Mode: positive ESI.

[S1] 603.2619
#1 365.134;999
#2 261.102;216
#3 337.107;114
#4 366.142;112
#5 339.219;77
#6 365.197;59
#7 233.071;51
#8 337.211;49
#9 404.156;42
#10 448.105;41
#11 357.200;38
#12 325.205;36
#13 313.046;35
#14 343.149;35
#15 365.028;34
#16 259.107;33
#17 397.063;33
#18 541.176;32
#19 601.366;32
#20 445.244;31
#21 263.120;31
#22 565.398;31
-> Tentative composition C28H43O14+. Another ion of the same compound would help confirm this. Some main peaks are unassigned, so the spectrum may be mixed. Eluted at 170 s.

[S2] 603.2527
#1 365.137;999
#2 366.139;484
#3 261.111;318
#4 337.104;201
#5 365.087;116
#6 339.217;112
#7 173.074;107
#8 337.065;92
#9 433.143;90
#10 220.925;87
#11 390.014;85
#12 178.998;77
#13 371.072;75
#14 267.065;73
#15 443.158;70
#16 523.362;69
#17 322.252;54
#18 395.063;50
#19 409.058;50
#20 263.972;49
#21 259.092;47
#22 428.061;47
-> Tentative formulas, best first: C27H43N2O11S+ (96% of fragment height). Eluted at 145 s.

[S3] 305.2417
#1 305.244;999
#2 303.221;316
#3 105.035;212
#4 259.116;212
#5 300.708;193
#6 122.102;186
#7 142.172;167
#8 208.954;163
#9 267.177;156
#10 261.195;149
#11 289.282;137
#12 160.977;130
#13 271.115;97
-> Tentative composition C18H34NaO2+. Another ion of the same compound would help confirm this. Eluted at 166 s.

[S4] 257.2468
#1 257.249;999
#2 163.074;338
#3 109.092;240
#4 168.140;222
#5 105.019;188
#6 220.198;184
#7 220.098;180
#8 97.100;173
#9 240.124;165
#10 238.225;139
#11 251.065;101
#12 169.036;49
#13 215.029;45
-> Low-mass fragments fit 97.100 C7H13+. Eluted at 160 s.

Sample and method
MS platform: maXis
Study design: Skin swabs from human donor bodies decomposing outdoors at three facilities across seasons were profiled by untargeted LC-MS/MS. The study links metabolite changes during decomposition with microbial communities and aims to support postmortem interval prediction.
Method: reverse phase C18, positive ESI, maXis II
Run type: blank
Study: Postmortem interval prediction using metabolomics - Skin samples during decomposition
